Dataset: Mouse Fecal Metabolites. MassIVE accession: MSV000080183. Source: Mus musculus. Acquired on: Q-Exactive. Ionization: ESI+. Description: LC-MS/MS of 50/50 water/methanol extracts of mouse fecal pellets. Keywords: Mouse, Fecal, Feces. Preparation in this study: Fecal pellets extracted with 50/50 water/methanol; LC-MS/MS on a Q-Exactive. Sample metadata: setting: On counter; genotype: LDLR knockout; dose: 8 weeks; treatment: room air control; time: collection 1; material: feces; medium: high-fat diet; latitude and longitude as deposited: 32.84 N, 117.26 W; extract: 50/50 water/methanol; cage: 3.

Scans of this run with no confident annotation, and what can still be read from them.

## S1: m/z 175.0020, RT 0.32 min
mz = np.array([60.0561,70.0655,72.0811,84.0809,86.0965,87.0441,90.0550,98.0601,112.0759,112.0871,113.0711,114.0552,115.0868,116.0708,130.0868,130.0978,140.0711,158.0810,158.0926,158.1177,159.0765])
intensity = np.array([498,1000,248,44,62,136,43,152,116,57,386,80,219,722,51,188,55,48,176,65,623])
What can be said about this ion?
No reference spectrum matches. No formula scored well.

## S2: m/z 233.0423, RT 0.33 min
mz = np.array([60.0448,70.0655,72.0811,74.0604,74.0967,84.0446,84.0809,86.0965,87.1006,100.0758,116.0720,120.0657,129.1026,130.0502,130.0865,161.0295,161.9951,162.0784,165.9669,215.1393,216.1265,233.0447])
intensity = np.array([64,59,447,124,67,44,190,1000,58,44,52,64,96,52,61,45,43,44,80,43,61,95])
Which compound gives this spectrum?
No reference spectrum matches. No formula scored well. Small ions: 130.0502 C5H8NO3+, 84.0809 C5H10N+, 74.0604 C3H8NO+, 72.0811 C4H10N+, 70.0655 C4H8N+, 60.0448 C2H6NO+. Commonly read as 84.0809 (lysine or pipecolate immonium), though other structures fit.

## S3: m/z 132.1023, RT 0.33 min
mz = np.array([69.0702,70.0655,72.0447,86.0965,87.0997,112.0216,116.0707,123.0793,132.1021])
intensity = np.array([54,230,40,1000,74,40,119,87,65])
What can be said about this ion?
[M+H]+ of C6H13NO2; a weak lead is Leucine, CC(C)CC(N)C(=O)O or something close to it. Class: Carboxylic acids and derivatives.
Possible structures for C6H13NO2 [M+H]+ (probability): Leucine, CC(C)CC(N)C(=O)O, p=0.65; Isoleucine, CCC(C)C(N)C(=O)O, p=0.03; none of these, p=0.32
Peaks: 69.0702 C5H9+ (CH5NO2 lost); 70.0655 C4H8N+ (C2H6O2 lost); 72.0447 C3H6NO+ (C3H8O lost); 86.0965 C5H12N+ (CH2O2 lost); 116.0707 C5H10NO2+ (CH4 lost); 132.1021 C6H14NO2+ precursor

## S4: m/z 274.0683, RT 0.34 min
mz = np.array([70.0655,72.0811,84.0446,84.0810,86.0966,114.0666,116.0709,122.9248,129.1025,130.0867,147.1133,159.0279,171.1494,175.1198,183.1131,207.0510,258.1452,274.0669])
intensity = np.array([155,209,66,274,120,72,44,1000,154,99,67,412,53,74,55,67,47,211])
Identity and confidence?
Ion C9H17KNO6+, likely [M+K]+ of C9H17NO6; structure open. This ion alone may not settle the call.
Peaks: 70.0655 C4H8N+; 72.0811 C4H10N+; 84.0446 C4H6NO+; 84.0810 C5H10N+; 86.0966 C5H12N+; 116.0709 C5H10NO2+; 130.0867 C6H12NO2+; 159.0279 C6H7O5+; 274.0669 C9H17KNO6+ precursor

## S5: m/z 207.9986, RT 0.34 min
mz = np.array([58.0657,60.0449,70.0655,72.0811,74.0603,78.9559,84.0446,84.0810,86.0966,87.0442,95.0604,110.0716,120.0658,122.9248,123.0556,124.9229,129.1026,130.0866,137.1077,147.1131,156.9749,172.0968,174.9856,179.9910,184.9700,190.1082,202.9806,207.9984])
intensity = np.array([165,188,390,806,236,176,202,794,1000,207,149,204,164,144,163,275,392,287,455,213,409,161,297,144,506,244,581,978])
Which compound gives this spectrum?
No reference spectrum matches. No formula scored well. Mass differences fit C5H7NO3 to 78.9559.

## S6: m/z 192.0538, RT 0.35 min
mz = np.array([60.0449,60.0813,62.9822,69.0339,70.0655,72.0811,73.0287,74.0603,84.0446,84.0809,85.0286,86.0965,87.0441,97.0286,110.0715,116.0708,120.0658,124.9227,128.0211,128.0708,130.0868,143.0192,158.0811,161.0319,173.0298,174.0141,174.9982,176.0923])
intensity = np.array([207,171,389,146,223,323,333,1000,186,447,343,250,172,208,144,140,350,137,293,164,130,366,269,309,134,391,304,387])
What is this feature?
Tentative composition C7H11KN3O+. This ion alone may not settle the call.

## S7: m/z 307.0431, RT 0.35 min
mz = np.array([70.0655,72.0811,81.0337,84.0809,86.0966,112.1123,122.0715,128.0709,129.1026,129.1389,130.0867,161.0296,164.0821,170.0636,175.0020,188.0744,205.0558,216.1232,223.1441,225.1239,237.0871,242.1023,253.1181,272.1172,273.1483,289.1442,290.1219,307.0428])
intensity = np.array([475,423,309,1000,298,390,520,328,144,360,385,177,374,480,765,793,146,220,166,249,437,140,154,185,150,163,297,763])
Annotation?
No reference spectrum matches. No formula scored well. Mass differences fit C5H8O4 to 175.0020. Small ions: 86.0966 C5H12N+, 84.0809 C5H10N+, 72.0811 C4H10N+, 70.0655 C4H8N+. Commonly read as 86.0966 (leucine or isoleucine immonium), 84.0809 (lysine or pipecolate immonium), 70.0655 (proline immonium), though other structures fit.

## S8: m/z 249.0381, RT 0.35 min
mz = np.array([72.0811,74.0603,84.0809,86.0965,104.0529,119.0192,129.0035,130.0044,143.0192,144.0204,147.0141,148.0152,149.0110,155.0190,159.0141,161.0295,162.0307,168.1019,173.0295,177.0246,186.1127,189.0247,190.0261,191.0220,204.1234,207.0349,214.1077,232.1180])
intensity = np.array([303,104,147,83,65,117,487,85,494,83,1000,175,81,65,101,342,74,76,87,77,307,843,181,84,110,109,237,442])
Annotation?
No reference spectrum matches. Candidate ion formulas, none certain: C6H10N4O5P+ (score 0.09, explains 76%). Small ions: 74.0603 C3H8NO+, 72.0811 C4H10N+.

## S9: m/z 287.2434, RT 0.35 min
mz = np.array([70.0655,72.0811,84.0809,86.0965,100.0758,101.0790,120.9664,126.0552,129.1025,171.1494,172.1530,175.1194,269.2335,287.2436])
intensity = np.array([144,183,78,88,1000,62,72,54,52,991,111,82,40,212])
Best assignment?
[M+H]+ of C14H30N4O2, probably N1,N12-Diacetylspermine, CC(=O)NCCCNCCCCNCCCNC(C)=O. Class: Carboximidic acids and derivatives.
Possible structures for C14H30N4O2 [M+H]+ (probability): N1,N12-Diacetylspermine, CC(=O)NCCCNCCCCNCCCNC(C)=O, p=0.71; none of these, p=0.29
Peaks: 70.0655 C4H8N+; 72.0811 C4H10N+; 84.0809 C5H10N+; 86.0965 C5H12N+; 100.0758 C5H10NO+ (*CCCNC(C)=O); 126.0552 C6H8NO2+; 129.1025 C6H13N2O+ (*CNCCCNC(C)=O); 171.1494 C9H19N2O+ (*CCCCNCCCNC(C)=O); 175.1194 C6H15N4O2+; 269.2335 C14H29N4O+ (H2O lost); 287.2436 C14H31N4O2+ precursor

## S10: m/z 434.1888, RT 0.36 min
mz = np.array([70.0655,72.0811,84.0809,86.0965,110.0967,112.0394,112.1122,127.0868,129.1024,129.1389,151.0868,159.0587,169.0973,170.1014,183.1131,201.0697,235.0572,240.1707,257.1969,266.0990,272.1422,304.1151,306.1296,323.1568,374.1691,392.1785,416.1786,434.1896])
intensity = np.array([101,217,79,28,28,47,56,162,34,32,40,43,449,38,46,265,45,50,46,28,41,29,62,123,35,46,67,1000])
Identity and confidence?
Ion C17H32N5O4S2+, likely [M+H]+ of C17H31N5O4S2; structure open. Class: Carboxylic acids and derivatives.
Peaks: 70.0655 C4H8N+; 72.0811 C4H10N+; 84.0809 C5H10N+; 86.0965 C5H12N+; 110.0967 C7H12N+; 112.0394 C5H6NO2+; 112.1122 C7H14N+; 127.0868 C6H11N2O+; 129.1024 C6H13N2O+; 129.1389 C7H17N2+; 151.0868 C8H11N2O+; 159.0587 C6H11N2OS+; 169.0973 C8H13N2O2+; 183.1131 C9H15N2O2+; 240.1707 C12H22N3O2+; 257.1969 C12H25N4O2+; 266.0990 C9H20N3O2S2+; 272.1422 C12H22N3O2S+; 304.1151 C12H22N3O2S2+; 374.1691 C15H28N5O2S2+ (C2H4O2 lost); 392.1785 C15H30N5O3S2+ (C2H2O lost); 416.1786 C17H30N5O3S2+ (H2O lost); 434.1896 C17H32N5O4S2+ precursor

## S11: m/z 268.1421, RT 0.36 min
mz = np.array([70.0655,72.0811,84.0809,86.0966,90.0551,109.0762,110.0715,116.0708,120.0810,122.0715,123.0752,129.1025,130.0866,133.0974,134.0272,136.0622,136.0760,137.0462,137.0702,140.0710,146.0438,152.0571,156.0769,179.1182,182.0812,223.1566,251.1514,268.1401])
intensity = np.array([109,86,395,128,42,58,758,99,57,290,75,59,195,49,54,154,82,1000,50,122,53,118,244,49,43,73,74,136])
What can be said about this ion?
Ion C11H18N5O3+, likely [M+H]+ of C11H17N5O3; structure open. A better scan would help confirm this.
Peaks: 70.0655 C4H8N+; 72.0811 C4H10N+; 84.0809 C5H10N+; 86.0966 C5H12N+; 90.0551 C3H8NO2+; 109.0762 C6H9N2+; 110.0715 C5H8N3+; 116.0708 C5H10NO2+; 120.0810 C8H10N+; 122.0715 C6H8N3+; 129.1025 C6H13N2O+; 130.0866 C6H12NO2+; 133.0974 C5H13N2O2+; 136.0622 C5H6N5+; 136.0760 C8H10NO+; 137.0462 C5H5N4O+; 137.0702 C7H9N2O+; 140.0710 C7H10NO2+; 152.0571 C5H6N5O+; 156.0769 C6H10N3O2+; 179.1182 C10H15N2O+ (CH3N3O2 lost); 182.0812 C9H12NO3+ (C2H6N4 lost); 268.1401 C11H18N5O3+ precursor

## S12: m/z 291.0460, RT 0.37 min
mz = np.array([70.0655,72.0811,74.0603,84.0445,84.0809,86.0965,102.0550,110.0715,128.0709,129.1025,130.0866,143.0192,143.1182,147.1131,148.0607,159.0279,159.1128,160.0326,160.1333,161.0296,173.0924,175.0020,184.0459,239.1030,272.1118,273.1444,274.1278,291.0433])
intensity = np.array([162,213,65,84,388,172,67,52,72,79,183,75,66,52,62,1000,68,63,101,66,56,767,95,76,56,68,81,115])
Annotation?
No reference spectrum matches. No formula scored well. Small ions: 102.0550 C4H8NO2+, 86.0965 C5H12N+, 84.0809 C5H10N+, 84.0445 C4H6NO+, 74.0603 C3H8NO+, 72.0811 C4H10N+, 70.0655 C4H8N+. Commonly read as 86.0965 (leucine or isoleucine immonium), 84.0809 (lysine or pipecolate immonium), 70.0655 (proline immonium), though other structures fit.

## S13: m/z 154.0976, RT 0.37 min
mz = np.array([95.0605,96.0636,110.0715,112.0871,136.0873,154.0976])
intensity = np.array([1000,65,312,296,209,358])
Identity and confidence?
[M+H]+ of C7H11N3O, probably N-Acetylhistamine, CC(=O)NCCc1c[nH]cn1.
Possible structures for C7H11N3O [M+H]+ (probability): N-Acetylhistamine, CC(=O)NCCc1c[nH]cn1, p=0.85; none of these, p=0.15
Peaks: 95.0605 C5H7N2+ (*CCc1c[nH]cn1); 110.0715 C5H8N3+ (C2H4O lost); 112.0871 C5H10N3+ (C2H2O lost); 136.0873 C7H10N3+ (H2O lost); 154.0976 C7H12N3O+ precursor

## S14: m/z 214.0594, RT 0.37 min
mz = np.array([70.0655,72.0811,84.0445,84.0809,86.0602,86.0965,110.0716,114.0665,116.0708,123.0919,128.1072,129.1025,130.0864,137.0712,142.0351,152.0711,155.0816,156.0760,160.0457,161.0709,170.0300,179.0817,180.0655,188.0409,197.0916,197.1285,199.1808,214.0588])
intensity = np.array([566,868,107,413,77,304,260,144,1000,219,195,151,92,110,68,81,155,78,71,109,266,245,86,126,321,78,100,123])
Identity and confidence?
[M+K]+ of C6H13N3O3, probably Citrulline, NC(=O)NCCCC(N)C(=O)O. Class: Carboxylic acids and derivatives. A better scan would help confirm this.
Possible structures for C6H13N3O3 [M+K]+ (probability): Citrulline, NC(=O)NCCCC(N)C(=O)O, p=0.78; none of these, p=0.22
Peaks: 70.0655 C4H8N+; 72.0811 C4H10N+; 84.0445 C4H6NO+; 84.0809 C5H10N+; 86.0602 C4H8NO+; 86.0965 C5H12N+; 110.0716 C5H8N3+; 114.0665 C4H8N3O+ (C2H5KO2 lost); 116.0708 C5H10NO2+ (*CCCC(N)C(=O)O); 129.1025 C6H13N2O+ (KNO2 lost); 130.0864 C6H12NO2+ (HKN2O lost); 156.0760 C6H10N3O2+ (H3KO lost); 214.0588 C6H13KN3O3+ precursor

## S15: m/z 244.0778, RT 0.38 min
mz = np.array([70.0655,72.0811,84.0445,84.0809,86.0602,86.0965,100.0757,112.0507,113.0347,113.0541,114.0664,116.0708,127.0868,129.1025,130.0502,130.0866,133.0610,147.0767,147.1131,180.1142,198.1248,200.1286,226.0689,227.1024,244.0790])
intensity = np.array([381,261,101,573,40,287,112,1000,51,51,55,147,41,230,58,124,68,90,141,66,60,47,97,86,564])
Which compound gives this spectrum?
Ion C8H15NNaO6+, likely [M+Na]+ of C8H15NO6; structure open. Class: Organooxygen compounds.
Possible structures for C8H15NO6 [M+Na]+ (probability): N-acetylglucosamine, CC(=O)NC1C(O)OC(CO)C(O)C1O, p=0.25; CN(C=O)C1C(O)OC(CO)C(O)C1O, p=0.14; N-Acetyl-D-Mannosamine, CC(=O)NC(C=O)C(O)C(O)C(O)CO, p=0.09; none of these, p=0.52
Peaks: 70.0655 C4H8N+; 72.0811 C4H10N+; 84.0445 C4H6NO+; 84.0809 C5H10N+; 86.0602 C4H8NO+; 86.0965 C5H12N+; 100.0757 C5H10NO+; 116.0708 C5H10NO2+; 130.0502 C5H8NO3+; 130.0866 C6H12NO2+; 226.0689 C8H13NNaO5+ (H2O lost); 244.0790 C8H15NNaO6+ precursor

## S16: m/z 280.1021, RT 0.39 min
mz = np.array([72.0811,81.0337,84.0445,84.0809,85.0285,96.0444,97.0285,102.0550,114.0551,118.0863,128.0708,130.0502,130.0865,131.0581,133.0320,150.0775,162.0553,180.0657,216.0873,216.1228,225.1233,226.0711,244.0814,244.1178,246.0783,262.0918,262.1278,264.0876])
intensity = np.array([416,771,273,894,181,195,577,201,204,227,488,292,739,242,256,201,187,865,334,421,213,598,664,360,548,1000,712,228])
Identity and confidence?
Ion C10H18NO8+, likely [M+H]+ of C10H17NO8; structure open. A better scan would help confirm this.
Possible structures for C10H17NO8 [M+H]+ (probability): O=C(O)CCC(NCC1(O)OCC(O)C1O)C(=O)O (in silico), p=0.07; O=C(O)CCC(NCC(=O)C(O)C(O)CO)C(=O)O (in silico), p=0.04; NC(CCC(=O)O)C(=O)OCC1OC(O)C(O)C1O, p=0.03; none of these, p=0.86
Peaks: 72.0811 C4H10N+; 81.0337 C5H5O+; 84.0445 C4H6NO+; 84.0809 C5H10N+; 85.0285 C4H5O2+; 96.0444 C5H6NO+; 97.0285 C5H5O2+; 102.0550 C4H8NO2+; 114.0551 C5H8NO2+; 118.0863 C5H12NO2+; 128.0708 C6H10NO2+; 130.0502 C5H8NO3+; 130.0865 C6H12NO2+; 150.0775 C5H12NO4+; 162.0553 C9H8NO2+; 180.0657 C9H10NO3+; 216.0873 C9H14NO5+ (CH2O2 + H2O lost); 226.0711 C10H12NO5+ (3 H2O lost); 244.0814 C10H14NO6+ (2 H2O lost); 262.0918 C10H16NO7+ (H2O lost)

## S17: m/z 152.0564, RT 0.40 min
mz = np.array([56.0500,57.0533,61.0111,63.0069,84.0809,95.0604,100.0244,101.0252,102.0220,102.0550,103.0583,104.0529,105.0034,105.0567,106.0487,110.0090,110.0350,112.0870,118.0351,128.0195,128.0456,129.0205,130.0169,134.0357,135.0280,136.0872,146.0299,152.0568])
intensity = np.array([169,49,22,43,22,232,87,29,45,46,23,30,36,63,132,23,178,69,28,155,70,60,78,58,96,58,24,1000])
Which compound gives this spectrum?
Composition C5H6N5O+; not identified further.

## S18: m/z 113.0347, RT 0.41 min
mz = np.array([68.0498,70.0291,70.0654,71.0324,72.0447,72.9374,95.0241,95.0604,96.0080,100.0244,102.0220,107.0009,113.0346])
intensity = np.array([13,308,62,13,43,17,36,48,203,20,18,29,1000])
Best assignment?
Ion C4H5N2O2+, likely [M+H]+ of C4H4N2O2; structure open. A better scan would help confirm this.
Possible structures for C4H4N2O2 [M+H]+ (probability): Uracil, O=c1cc[nH]c(=O)[nH]1, p=0.32; 4-iminooxazin-3-one, N=c1cco[nH]c1=O, p=0.05; none of these, p=0.63
Peaks: 70.0291 C3H4NO+ (HNCO lost); 95.0241 C4H3N2O+ (H2O lost); 96.0080 C4H2NO2+ (NH3 lost); 113.0346 C4H5N2O2+ precursor

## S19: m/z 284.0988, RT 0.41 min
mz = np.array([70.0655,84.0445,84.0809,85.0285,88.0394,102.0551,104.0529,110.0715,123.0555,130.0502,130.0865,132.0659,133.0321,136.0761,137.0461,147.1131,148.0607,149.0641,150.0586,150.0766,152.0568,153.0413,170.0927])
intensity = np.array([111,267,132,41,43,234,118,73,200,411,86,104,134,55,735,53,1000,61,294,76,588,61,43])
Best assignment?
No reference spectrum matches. No formula scored well. Mass differences fit C5H8O4 to 152.0568. Small ions: 132.0659 C5H10NO3+, 130.0502 C5H8NO3+, 102.0551 C4H8NO2+, 84.0809 C5H10N+, 84.0445 C4H6NO+, 70.0655 C4H8N+. Commonly read as 84.0445 (glutamate or glutamine fragment), though other structures fit.
